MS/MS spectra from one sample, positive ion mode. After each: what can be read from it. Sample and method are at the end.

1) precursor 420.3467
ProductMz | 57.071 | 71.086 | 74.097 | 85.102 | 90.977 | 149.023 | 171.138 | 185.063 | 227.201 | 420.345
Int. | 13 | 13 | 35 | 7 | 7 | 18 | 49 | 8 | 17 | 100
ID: Low-mass fragments fit 85.102 C6H13+, 74.097 C4H12N+, 71.086 C5H11+, 57.071 C4H9+. RT = 19.1 min

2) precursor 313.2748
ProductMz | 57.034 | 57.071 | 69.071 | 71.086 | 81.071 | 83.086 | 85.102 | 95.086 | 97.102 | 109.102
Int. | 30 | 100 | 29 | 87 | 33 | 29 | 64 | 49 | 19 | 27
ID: Likely the lipid MG 16:0 (C19H38O4, [M+H-H2O]+). Confidence 0.83. RT = 19.1 min.
Fragment ions: 57.034 = C3H5O+; 57.071 = C4H9+; 69.071 = C5H9+; 71.086 = C5H11+; 81.071 = C6H9+; 83.086 = C6H11+; 85.102 = C6H13+; 95.086 = C7H11+; 97.102 = C7H13+; 109.102 = C8H13+

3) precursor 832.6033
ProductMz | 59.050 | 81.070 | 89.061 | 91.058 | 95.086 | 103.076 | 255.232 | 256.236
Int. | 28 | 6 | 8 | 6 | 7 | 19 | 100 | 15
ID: Low-mass fragments fit 103.076 C5H11O2+, 95.086 C7H11+, 89.061 C4H9O2+, 81.070 C6H9+, 59.050 C3H7O+. RT = 19.3 min

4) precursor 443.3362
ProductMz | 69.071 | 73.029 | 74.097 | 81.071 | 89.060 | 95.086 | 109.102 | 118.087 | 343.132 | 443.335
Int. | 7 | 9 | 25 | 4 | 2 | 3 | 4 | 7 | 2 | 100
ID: Low-mass fragments fit 118.087 C5H12NO2+, 109.102 C8H13+, 95.086 C7H11+, 89.060 C4H9O2+, 81.071 C6H9+, 74.097 C4H12N+, 73.029 C3H5O2+, 69.071 C5H9+. RT = 19.2 min

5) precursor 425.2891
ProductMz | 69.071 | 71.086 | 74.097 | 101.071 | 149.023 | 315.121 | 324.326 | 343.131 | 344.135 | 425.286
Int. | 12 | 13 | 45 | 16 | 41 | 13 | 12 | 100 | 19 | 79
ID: Low-mass fragments fit 101.071 C4H9N2O+, 74.097 C4H12N+, 71.086 C5H11+, 69.071 C5H9+. RT = 19.2 min

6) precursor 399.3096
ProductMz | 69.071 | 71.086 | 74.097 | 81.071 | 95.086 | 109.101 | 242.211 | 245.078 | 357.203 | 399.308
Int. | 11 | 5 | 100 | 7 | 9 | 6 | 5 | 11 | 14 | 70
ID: Low-mass fragments fit 109.101 C8H13+, 95.086 C7H11+, 81.071 C6H9+, 74.097 C4H12N+, 69.071 C5H9+. RT = 19.2 min

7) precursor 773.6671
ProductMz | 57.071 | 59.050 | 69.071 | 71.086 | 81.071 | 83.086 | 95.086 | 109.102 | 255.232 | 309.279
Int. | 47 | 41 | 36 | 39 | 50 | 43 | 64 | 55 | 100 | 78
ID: Low-mass fragments fit 109.102 C8H13+, 95.086 C7H11+, 83.086 C6H11+, 81.071 C6H9+, 71.086 C5H11+, 69.071 C5H9+, 59.050 C3H7O+, 57.071 C4H9+. RT = 19.1 min

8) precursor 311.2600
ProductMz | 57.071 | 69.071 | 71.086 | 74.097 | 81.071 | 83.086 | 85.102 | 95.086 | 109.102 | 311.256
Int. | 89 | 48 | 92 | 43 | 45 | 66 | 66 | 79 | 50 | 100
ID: Low-mass fragments fit 109.102 C8H13+, 95.086 C7H11+, 85.102 C6H13+, 83.086 C6H11+, 81.071 C6H9+, 74.097 C4H12N+, 71.086 C5H11+, 69.071 C5H9+, 57.071 C4H9+. RT = 19.2 min

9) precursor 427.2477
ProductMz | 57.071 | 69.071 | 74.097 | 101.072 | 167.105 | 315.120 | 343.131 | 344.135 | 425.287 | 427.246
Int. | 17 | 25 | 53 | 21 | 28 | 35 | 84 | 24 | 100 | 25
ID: Low-mass fragments fit 101.072 C4H9N2O+, 74.097 C4H12N+, 69.071 C5H9+, 57.071 C4H9+. RT = 19.1 min

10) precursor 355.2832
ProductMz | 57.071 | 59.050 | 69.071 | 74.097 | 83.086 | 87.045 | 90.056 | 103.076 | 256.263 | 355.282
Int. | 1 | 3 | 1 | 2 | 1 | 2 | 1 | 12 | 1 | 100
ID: Low-mass fragments fit 103.076 C5H11O2+, 90.056 C3H8NO2+, 87.045 C4H7O2+, 83.086 C6H11+, 74.097 C4H12N+, 69.071 C5H9+, 59.050 C3H7O+, 57.071 C4H9+. RT = 19.1 min

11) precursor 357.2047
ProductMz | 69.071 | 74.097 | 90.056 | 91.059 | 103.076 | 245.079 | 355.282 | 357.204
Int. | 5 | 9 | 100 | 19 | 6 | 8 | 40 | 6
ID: Low-mass fragments fit 103.076 C5H11O2+, 90.056 C3H8NO2+, 74.097 C4H12N+. RT = 19.3 min

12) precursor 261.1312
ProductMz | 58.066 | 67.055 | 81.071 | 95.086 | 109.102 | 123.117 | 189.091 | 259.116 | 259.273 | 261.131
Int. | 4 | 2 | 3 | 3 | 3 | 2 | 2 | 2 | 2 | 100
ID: Low-mass fragments fit 123.117 C9H15+, 109.102 C8H13+, 95.086 C7H11+, 81.071 C6H9+, 67.055 C5H7+, 58.066 C3H8N+. RT = 19.2 min

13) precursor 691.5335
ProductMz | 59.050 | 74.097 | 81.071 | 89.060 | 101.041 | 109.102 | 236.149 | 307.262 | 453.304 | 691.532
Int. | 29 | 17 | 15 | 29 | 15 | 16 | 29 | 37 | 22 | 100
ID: Low-mass fragments fit 109.102 C8H13+, 89.060 C4H9O2+, 81.071 C6H9+, 74.097 C4H12N+, 59.050 C3H7O+. RT = 19.1 min

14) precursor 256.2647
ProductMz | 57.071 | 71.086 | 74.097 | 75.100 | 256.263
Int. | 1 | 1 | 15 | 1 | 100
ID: [M+H]+ of C16H33NO; a weak lead is N,N-Diethyldodecanamide, CCCCCCCCCCCC(=O)N(CC)CC or something close to it. Confidence 0.51. RT = 19.2 min.
Structure candidates for C16H33NO [M+H]+, most likely first: N,N-Diethyldodecanamide, CCCCCCCCCCCC(=O)N(CC)CC: 0.51; not listed: 0.49
Fragment ions: 57.071 = C4H9+ loss of C12H25NO; 71.086 = C5H11+ loss of C11H23NO; 74.097 = C4H12N+ loss of C12H22O; 256.263 = C16H34NO+ (precursor)

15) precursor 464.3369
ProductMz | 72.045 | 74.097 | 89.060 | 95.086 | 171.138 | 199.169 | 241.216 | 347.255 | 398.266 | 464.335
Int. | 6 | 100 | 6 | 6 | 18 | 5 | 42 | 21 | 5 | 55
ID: Tentative formulas, best first: C27H46NO5+ (score 0.84, explains 69%). Top candidate: [M+H]+ of C27H45NO5. Under C27H46NO5+: main product ions: 241.216 C15H29O2+, 199.169 C12H23O2+, 171.138 C10H19O2+, 95.086 C7H11+, 74.097 C4H12N+, 72.045 C3H6NO+. RT = 19.1 min

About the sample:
Organism or sample type: Theonella swinhoei
Acquired on: Q Exactive
Strain: yellow chemotype
Data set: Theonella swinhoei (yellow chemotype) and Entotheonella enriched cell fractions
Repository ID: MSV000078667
